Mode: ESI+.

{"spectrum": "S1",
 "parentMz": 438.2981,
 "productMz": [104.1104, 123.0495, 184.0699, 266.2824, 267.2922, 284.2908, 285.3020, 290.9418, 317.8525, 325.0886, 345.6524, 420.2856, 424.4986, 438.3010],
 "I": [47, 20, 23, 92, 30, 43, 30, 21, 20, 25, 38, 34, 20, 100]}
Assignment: Tentative composition C21H45NO6P+. Eluted at 8.6 min.

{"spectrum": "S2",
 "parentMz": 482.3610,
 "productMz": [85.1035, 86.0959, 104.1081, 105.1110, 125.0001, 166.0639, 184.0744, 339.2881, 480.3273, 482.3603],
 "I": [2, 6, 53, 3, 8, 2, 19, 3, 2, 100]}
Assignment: Probably LPC O-16:0, C24H52NO6P, as [M+H]+. Eluted at 8.6 min.
Annotated peaks: m/z 104.1081 C5H14NO+ | m/z 125.0001 C2H6O4P+ | m/z 166.0639 C5H13NO3P+ | m/z 184.0744 C5H15NO4P+ | m/z 482.3603 C24H53NO6P+ precursor

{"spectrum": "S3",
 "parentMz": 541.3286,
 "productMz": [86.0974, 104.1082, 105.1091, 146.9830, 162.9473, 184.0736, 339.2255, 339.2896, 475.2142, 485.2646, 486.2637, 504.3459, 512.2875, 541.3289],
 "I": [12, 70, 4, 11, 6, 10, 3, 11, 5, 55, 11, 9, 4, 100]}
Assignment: Small ions: 104.1082 C5H14NO+, 86.0974 C5H12N+. Eluted at 8.6 min.

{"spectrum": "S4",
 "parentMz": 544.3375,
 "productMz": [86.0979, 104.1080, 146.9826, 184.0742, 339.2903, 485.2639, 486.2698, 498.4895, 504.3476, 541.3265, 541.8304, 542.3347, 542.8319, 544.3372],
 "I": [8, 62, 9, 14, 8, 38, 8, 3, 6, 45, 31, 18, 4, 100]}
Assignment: Ion C26H52NNaO7P+, likely [M+Na]+ of C26H52NO7P; structure open. Eluted at 8.6 min.

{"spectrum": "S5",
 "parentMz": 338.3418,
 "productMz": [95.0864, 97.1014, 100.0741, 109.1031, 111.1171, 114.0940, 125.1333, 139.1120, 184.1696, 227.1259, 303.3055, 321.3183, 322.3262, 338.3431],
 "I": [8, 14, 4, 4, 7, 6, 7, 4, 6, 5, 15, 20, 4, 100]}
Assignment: Tentatively the lipid FA 22:1 amide (C22H43NO, [M+H]+). Eluted at 8.6 min.
Annotated peaks: m/z 95.0864 C7H11+ | m/z 97.1014 C7H13+ | m/z 111.1171 C8H15+ | m/z 125.1333 C9H17+ | m/z 139.1120 C9H15O+ | m/z 303.3055 C22H39+ | m/z 321.3183 C22H41O+ | m/z 338.3431 C22H44NO+ precursor

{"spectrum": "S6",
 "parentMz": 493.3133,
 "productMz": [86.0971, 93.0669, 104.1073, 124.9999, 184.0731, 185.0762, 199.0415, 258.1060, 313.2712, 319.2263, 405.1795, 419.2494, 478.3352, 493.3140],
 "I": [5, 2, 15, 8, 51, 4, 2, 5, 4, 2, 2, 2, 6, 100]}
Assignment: Small ions: 104.1073 C5H14NO+, 86.0971 C5H12N+. Eluted at 8.6 min.

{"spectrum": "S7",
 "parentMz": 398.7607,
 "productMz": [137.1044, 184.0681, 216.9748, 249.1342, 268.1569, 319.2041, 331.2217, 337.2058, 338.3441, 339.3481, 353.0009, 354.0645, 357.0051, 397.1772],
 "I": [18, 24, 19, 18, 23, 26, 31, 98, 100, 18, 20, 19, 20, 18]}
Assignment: Unknown. Eluted at 8.7 min.

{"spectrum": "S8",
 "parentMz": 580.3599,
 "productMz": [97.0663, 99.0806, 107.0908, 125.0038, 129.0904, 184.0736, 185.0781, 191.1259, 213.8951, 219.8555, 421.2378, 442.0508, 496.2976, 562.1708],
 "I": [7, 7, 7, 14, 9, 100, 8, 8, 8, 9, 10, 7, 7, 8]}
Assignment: Probably PC 20:1;O, C28H54NO9P, as [M+H]+. Eluted at 8.7 min.
Annotated peaks: m/z 97.0663 C6H9O+ | m/z 99.0806 C6H11O+ | m/z 184.0736 C5H15NO4P+ | m/z 421.2378 C20H38O7P+

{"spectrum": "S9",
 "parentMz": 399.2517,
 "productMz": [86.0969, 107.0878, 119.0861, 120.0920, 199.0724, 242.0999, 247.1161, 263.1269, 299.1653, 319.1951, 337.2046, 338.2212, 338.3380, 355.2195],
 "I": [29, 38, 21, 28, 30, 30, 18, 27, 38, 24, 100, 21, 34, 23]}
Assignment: Small ions: 119.0861 C9H11+, 86.0969 C5H12N+. Eluted at 8.8 min.

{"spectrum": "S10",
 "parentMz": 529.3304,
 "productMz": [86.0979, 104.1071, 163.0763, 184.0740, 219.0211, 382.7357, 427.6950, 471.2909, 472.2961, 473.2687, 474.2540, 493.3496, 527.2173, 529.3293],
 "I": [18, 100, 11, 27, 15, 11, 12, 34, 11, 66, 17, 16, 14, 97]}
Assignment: Neutral losses: C4H8 to 473.2687. Small ions: 104.1071 C5H14NO+, 86.0979 C5H12N+. Eluted at 8.8 min.

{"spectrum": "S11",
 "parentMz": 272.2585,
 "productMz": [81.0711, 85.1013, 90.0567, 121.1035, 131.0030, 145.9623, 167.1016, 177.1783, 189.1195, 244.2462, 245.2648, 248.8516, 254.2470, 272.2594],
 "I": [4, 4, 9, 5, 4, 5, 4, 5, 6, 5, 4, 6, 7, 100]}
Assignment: Small ions: 85.1013 C6H13+. Eluted at 8.8 min.

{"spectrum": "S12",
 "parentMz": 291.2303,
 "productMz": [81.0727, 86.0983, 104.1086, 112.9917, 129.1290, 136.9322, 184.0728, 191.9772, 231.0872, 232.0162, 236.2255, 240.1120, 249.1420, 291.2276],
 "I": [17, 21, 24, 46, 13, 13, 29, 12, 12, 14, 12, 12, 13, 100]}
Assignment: Small ions: 129.1290 C8H17O+, 104.1086 C5H14NO+. Eluted at 8.8 min.

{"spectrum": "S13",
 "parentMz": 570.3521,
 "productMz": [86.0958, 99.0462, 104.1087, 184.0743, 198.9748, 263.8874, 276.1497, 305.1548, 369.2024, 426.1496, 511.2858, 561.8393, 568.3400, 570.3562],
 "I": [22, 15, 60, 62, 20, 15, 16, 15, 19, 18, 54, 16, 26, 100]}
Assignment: Tentative composition C28H54NNaO7P+. This scan alone may not settle the call. Eluted at 8.8 min.

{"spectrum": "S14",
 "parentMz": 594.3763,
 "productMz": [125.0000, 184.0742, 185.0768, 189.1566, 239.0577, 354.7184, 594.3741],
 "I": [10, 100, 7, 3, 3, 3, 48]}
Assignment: Ion C29H57NO9P+, likely [M+H]+ of C29H56NO9P; structure open. This scan alone may not settle the call. Eluted at 8.9 min.
Annotated peaks: m/z 125.0000 C2H6O4P+ | m/z 184.0742 C5H15NO4P+ | m/z 594.3741 C29H57NO9P+ precursor

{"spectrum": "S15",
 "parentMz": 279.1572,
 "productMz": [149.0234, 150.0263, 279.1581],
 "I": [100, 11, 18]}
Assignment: Ion C16H23O4+, likely [M+H]+ of C16H22O4; structure open. Likely class: Benzene and substituted derivatives. This scan alone may not settle the call. Eluted at 8.9 min.
Structure candidates for C16H22O4 [M+H]+, most likely first: 0.16 Octyl hydrogen phthalate, CCCCCCCCOC(=O)c1ccccc1C(=O)O | 0.07 Dibutyl phthalate, CCCCOC(=O)c1ccccc1C(=O)OCCCC | 0.05 1-O-butyl 2-O-tert-butyl benzene-1,2-dicarboxylate, CCCCOC(=O)c1ccccc1C(=O)OC(C)(C)C | 0.72 none of these
Annotated peaks: m/z 149.0234 C8H5O3+ | m/z 279.1581 C16H23O4+ precursor

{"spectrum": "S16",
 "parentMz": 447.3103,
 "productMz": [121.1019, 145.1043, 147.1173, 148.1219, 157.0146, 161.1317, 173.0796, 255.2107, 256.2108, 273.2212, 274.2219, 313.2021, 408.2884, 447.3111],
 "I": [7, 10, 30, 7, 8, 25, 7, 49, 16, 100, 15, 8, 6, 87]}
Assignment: Tentative composition C27H43O5+. This scan alone may not settle the call. Eluted at 8.9 min.

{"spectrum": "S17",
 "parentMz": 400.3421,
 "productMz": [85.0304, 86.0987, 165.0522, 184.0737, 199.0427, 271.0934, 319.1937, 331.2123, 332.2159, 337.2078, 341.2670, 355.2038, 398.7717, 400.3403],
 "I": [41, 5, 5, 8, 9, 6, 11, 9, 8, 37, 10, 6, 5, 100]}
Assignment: Unknown. Eluted at 8.9 min.

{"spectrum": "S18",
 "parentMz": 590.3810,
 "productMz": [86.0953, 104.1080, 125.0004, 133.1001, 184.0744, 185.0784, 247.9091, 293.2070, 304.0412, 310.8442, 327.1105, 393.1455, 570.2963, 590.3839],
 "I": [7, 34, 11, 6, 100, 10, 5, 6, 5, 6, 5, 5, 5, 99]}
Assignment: Probably PC 22:2, C30H56NO8P, as [M+H]+. Eluted at 8.9 min.
Annotated peaks: m/z 104.1080 C5H14NO+ | m/z 125.0004 C2H6O4P+ | m/z 184.0744 C5H15NO4P+ | m/z 590.3839 C30H57NO8P+ precursor

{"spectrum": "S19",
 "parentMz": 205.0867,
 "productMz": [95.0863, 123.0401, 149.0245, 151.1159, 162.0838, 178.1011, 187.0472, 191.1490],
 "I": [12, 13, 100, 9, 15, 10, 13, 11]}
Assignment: Tentative composition C12H13O3+. Eluted at 8.9 min.
Structure candidates for C12H12O3 [M+H]+, most likely first: 0.10 5'-methylspiro[2-benzofuran-3,2'-oxolane]-1-one, CC1CCC2(OC(=O)c3ccccc32)O1 | 0.90 none of these
Annotated peaks: m/z 149.0245 C8H5O3+

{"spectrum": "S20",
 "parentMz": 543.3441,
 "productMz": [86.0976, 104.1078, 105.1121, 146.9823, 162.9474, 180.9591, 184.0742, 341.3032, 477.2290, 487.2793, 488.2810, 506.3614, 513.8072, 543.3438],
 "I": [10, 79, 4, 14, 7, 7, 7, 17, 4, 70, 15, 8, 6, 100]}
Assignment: Small ions: 104.1078 C5H14NO+, 86.0976 C5H12N+. Eluted at 9.2 min.

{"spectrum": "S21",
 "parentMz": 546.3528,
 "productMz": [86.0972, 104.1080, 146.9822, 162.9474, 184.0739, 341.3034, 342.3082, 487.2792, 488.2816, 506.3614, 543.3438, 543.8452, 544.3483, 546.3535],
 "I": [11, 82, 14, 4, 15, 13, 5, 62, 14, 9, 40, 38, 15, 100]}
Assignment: Tentatively the lipid LPC 18:0 (C26H54NO7P, [M+Na]+). Eluted at 9.2 min.

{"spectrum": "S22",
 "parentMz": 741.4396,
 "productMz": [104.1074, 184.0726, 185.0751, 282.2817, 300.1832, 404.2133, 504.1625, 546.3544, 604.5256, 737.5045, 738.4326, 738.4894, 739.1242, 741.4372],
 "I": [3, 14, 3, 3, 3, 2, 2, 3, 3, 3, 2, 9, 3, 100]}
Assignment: Small ions: 104.1074 C5H14NO+. Eluted at 9.2 min.

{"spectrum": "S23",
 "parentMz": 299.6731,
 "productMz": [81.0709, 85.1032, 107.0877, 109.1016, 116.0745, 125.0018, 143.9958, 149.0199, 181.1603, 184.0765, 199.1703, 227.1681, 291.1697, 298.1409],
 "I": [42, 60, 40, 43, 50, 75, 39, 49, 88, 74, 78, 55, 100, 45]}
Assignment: Small ions: 81.0709 C6H9+. Eluted at 9.2 min.

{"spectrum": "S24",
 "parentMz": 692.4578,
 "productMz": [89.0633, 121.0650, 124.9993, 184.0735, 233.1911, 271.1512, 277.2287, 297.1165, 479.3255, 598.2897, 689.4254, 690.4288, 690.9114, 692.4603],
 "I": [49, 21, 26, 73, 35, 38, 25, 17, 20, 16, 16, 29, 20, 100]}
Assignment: No confident match or formula. Eluted at 9.2 min.

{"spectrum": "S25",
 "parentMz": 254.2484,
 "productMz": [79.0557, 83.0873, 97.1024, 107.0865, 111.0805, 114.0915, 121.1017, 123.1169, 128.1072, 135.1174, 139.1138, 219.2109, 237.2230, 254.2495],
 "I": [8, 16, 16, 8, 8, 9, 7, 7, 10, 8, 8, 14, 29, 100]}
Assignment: Ion C16H32NO+, likely [M+H]+ of C16H31NO; structure open. Eluted at 9.3 min.
Annotated peaks: m/z 79.0557 C6H7+ | m/z 97.1024 C7H13+ | m/z 107.0865 C8H11+ | m/z 111.0805 C7H11O+ | m/z 114.0915 C6H12NO+ | m/z 121.1017 C9H13+ | m/z 123.1169 C9H15+ | m/z 128.1072 C7H14NO+ | m/z 135.1174 C10H15+ | m/z 219.2109 C16H27+ | m/z 237.2230 C16H29O+ | m/z 254.2495 C16H32NO+ precursor

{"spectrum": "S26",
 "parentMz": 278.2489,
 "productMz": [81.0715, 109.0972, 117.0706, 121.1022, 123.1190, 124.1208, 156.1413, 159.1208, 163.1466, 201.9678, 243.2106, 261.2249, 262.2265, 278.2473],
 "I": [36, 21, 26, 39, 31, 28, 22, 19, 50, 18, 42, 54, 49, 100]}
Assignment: Neutral losses: NH3 to 261.2249. Small ions: 121.1022 C9H13+. Eluted at 9.3 min.

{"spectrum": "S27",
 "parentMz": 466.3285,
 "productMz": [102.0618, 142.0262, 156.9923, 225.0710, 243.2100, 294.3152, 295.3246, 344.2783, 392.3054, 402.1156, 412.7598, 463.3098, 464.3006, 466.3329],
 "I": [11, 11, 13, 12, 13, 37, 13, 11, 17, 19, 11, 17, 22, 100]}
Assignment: Tentative composition C23H49NO6P+. This scan alone may not settle the call. Eluted at 9.3 min.

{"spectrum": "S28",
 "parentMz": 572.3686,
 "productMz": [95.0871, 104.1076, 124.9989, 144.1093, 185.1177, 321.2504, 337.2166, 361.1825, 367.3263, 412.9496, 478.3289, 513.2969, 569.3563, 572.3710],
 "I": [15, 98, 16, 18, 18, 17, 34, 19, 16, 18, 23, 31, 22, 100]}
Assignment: Tentative composition C28H56NNaO7P+. Eluted at 9.3 min.

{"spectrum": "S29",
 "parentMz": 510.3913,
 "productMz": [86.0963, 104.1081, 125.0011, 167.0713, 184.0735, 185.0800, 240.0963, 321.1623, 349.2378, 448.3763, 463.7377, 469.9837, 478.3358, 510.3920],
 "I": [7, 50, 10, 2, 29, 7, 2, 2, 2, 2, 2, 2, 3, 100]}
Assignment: Probably LPC O-18:0, C26H56NO6P, as [M+H]+. Eluted at 9.4 min.
Annotated peaks: m/z 86.0963 C5H12N+ | m/z 104.1081 C5H14NO+ | m/z 125.0011 C2H6O4P+ | m/z 167.0713 C9H11O3+ | m/z 184.0735 C5H15NO4P+ | m/z 510.3920 C26H57NO6P+ precursor

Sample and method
Sample origin: Mus musculus
Mass spectrometer: maXis 4G
Sample: setting: specific-pathogen-free; material: portal vein blood plasma; extract: methanol; dose: undiluted
Title: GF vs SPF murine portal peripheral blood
